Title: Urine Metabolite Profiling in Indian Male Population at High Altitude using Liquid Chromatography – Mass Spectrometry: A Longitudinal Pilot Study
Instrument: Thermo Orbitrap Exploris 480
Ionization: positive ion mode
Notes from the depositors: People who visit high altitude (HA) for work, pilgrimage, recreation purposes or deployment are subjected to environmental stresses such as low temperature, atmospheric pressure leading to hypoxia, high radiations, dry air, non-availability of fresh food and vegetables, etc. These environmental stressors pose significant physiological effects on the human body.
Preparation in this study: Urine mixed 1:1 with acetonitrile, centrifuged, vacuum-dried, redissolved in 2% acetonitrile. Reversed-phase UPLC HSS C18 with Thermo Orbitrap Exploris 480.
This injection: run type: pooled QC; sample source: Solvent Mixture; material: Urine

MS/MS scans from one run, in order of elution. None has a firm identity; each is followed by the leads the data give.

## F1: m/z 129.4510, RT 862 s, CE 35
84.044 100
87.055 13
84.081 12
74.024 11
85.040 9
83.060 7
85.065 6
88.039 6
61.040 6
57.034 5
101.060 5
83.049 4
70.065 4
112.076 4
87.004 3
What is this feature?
Unassigned.

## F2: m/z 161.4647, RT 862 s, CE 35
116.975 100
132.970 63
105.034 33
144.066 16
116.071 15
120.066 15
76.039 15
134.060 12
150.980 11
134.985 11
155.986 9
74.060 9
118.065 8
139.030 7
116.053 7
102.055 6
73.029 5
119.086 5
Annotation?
Not annotated.

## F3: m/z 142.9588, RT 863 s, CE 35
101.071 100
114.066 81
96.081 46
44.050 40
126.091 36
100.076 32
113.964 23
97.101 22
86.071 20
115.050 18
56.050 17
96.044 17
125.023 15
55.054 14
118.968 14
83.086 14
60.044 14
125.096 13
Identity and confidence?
No confident match or formula. The spectrum may be mixed.
